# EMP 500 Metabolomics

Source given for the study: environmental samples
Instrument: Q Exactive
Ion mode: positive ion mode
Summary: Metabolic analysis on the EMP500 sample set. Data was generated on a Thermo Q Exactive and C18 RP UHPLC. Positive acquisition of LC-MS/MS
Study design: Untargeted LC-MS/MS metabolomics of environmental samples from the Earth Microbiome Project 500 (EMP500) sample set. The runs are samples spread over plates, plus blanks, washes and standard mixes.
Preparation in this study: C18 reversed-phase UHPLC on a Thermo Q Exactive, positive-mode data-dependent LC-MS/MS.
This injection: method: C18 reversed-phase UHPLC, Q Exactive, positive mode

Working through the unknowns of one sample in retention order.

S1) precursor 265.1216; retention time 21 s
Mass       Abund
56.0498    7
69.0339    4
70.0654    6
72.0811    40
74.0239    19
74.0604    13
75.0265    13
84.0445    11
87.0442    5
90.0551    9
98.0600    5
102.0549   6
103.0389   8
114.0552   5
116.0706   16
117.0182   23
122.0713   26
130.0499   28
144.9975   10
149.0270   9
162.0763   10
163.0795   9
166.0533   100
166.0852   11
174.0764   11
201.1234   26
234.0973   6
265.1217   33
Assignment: Best ion formula, uncertain: C10H21N2O4S+.
Candidates for C10H20N2O4S [M+H]+, with the chance of each: CC(C)C(N)C(=O)NC(CC[S+](C)[O-])C(=O)O: 20%; none of these: 80%

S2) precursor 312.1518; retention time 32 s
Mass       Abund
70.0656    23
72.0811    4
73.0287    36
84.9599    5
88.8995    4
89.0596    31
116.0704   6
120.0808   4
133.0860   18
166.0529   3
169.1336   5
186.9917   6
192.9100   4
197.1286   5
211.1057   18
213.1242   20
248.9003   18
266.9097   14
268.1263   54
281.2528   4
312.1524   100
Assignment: C12H23N3NaO5+; most likely C12H23N3O5 as [M+Na]+. No structure assigned. Another ion of the same compound would help confirm this.

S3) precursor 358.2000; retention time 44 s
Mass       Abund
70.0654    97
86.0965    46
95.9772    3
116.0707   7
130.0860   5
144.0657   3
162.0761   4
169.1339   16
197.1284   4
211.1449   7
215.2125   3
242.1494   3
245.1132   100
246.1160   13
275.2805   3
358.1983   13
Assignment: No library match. No confident formula. Low-mass fragments fit 169.1339 C9H17N2O+, 116.0707 C5H10NO2+, 86.0965 C5H12N+, 70.0654 C4H8N+.
